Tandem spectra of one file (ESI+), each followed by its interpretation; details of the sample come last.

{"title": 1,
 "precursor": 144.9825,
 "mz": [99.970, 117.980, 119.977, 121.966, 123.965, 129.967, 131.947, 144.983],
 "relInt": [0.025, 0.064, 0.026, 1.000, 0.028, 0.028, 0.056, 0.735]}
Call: Likely inorganic or metal-containing ion. This scan alone may not settle the call. (p = 0.74). Eluted at 735 s.

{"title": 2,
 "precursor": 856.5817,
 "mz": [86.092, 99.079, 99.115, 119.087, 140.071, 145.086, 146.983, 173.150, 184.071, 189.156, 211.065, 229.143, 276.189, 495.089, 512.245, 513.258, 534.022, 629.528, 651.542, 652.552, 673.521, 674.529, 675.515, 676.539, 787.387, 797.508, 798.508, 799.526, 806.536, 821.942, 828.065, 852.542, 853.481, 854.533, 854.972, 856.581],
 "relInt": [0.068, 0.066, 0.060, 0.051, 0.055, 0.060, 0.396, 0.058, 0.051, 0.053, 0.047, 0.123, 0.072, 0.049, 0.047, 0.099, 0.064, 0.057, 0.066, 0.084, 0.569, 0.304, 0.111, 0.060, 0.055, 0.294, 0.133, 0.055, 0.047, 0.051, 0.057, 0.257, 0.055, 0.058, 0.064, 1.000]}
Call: C48H84NNaO8P+; most likely C48H84NO8P as [M+Na]+. No structure assigned. Class: Glycerophospholipids. (p = 0.74). Eluted at 694 s.
Assigned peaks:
- 119.087: C9H11+
- 140.071: C7H10NO2+
- 145.086: C7H13O3+
- 512.245: C25H39NO8P+
- 797.508: C45H75NaO8P+ (C3H9N lost)
- 798.508: C44H74NNaO8P+ (C4H10 lost)
- 799.526: C45H77NaO8P+ (C3H7N lost)
- 856.581: C48H84NNaO8P+ (precursor)

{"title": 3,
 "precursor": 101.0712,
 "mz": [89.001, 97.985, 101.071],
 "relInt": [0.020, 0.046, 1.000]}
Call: Tentative composition C4H9N2O+. This scan alone may not settle the call. Eluted at 703 s.

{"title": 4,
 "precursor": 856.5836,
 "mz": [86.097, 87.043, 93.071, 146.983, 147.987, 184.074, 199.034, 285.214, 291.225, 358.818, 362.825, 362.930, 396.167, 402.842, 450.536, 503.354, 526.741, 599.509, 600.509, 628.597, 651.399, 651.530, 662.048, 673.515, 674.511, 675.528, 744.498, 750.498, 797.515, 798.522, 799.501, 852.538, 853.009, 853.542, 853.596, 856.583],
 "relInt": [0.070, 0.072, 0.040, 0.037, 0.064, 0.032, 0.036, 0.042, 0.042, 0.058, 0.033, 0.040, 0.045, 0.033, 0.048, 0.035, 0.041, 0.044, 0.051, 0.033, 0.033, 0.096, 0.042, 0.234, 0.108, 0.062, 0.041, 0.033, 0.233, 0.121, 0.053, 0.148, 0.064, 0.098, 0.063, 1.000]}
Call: C48H84NNaO8P+; most likely C48H84NO8P as [M+Na]+. No structure assigned. Class: Glycerophospholipids. (p = 0.74). Eluted at 699 s.
Assigned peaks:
- 86.097: C5H12N+
- 87.043: C4H7O2+
- 93.071: C7H9+
- 146.983: C4H4O4P+
- 599.509: C39H67O4+
- 797.515: C45H75NaO8P+ (C3H9N lost)
- 798.522: C45H76NaO8P+•
- 856.583: C48H84NNaO8P+ (precursor)

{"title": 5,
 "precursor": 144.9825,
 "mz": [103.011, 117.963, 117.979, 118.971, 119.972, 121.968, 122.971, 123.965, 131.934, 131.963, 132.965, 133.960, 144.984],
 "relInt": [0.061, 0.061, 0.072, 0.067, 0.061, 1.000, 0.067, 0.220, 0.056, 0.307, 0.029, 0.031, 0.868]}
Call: Likely inorganic or metal-containing ion. (p = 0.80). Eluted at 737 s.

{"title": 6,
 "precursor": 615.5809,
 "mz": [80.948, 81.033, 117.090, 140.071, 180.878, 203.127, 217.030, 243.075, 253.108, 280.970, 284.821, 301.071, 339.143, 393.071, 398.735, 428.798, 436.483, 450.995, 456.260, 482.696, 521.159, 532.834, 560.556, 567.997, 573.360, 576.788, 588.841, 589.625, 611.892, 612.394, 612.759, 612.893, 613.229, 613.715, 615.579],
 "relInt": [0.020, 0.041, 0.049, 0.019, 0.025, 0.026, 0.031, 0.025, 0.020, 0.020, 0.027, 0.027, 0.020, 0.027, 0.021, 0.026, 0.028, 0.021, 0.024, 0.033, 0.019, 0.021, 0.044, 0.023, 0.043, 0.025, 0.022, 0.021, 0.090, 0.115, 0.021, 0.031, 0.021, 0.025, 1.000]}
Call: Ion formula C38H76N2NaO2+; adduct and structure open. Another ion of the same compound would help confirm this. Eluted at 733 s.

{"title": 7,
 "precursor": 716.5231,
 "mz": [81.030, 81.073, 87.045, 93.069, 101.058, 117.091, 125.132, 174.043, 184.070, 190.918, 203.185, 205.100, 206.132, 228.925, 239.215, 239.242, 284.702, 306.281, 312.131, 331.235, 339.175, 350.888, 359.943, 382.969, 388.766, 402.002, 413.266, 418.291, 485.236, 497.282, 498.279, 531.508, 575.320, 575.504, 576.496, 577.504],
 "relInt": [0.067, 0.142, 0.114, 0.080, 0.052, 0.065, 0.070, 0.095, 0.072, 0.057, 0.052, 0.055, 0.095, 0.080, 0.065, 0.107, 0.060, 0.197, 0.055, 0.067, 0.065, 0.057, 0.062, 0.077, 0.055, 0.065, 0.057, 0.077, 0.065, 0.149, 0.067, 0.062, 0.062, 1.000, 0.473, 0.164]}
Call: Tentative composition C39H75NO8P+. Class: Glycerophospholipids. (p = 0.80). Eluted at 699 s.
Assigned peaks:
- 87.045: C4H7O2+
- 93.069: C7H9+
- 117.091: C6H13O2+
- 125.132: C9H17+
- 306.281: C20H36NO+
- 413.266: C19H42O7P+
- 575.504: C37H67O4+

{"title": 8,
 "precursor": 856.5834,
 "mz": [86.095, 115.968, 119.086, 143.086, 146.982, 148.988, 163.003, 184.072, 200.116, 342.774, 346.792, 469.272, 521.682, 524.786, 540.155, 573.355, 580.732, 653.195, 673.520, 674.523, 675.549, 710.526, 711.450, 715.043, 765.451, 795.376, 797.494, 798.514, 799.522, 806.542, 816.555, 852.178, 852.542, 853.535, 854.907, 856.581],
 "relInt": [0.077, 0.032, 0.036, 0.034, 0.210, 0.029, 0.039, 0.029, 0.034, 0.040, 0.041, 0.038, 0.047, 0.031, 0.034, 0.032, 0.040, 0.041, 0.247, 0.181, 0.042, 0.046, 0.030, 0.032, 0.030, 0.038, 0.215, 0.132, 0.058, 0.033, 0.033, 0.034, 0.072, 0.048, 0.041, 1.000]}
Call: Likely the lipid PC 40:6 (C48H84NO8P, [M+Na]+). (p = 0.74). Eluted at 693 s.
Assigned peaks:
- 119.086: C9H11+
- 143.086: C11H11+
- 146.982: C2H5NaO4P+
- 674.523: C39H74NNaO4P+
- 710.526: C42H74NNaO4P+
- 798.514: C45H76NaO8P+•
- 799.522: C45H77NaO8P+ (C3H7N lost)
- 856.581: C48H84NNaO8P+ (precursor)

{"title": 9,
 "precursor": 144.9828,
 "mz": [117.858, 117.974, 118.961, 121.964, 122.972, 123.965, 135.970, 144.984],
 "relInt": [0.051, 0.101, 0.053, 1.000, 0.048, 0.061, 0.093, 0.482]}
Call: Likely inorganic or metal-containing ion. (p = 0.80). Eluted at 703 s.

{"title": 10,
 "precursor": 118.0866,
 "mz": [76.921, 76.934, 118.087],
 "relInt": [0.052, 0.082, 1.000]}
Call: Tentative composition C5H12NO2+. This scan alone may not settle the call. Eluted at 723 s.

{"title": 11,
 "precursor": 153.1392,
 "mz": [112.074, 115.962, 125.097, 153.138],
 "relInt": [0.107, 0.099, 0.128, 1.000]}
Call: Tentative composition C9H17N2+. Eluted at 701 s.

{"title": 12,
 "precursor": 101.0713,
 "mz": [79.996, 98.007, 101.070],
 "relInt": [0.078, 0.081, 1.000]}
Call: Tentative composition C4H9N2O+. This scan alone may not settle the call. Eluted at 735 s.

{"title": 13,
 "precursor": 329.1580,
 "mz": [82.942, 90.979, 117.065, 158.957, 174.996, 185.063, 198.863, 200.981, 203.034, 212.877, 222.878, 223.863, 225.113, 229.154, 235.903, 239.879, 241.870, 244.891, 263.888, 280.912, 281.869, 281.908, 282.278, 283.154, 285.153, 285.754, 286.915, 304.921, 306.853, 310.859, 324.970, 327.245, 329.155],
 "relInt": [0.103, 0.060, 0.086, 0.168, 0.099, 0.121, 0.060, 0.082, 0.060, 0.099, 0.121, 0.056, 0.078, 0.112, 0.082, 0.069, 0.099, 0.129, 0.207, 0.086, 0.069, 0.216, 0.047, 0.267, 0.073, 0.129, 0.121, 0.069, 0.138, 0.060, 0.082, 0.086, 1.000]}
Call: Precursor loses CH2O2 to 283.154. No confident formula. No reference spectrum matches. Eluted at 724 s.

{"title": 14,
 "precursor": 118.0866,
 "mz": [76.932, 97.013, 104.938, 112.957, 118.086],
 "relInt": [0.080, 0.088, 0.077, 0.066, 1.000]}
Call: Tentative composition C5H12NO2+. This scan alone may not settle the call. Eluted at 725 s.

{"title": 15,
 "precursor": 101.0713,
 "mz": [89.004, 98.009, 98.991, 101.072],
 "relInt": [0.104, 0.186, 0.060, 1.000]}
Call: Tentative composition C4H9N2O+. This scan alone may not settle the call. Eluted at 734 s.

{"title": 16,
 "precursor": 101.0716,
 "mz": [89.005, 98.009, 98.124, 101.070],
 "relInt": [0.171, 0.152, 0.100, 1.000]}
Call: Tentative composition C4H9N2O+. This scan alone may not settle the call. Eluted at 700 s.

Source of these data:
Species: Mus musculus
Acquired on: maXis
Treatment: poly I:C, Streptococcus
Material: serum
Dataset: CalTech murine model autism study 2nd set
Keywords: mouse, autism, fecal, brain, placenta, intestine
MassIVE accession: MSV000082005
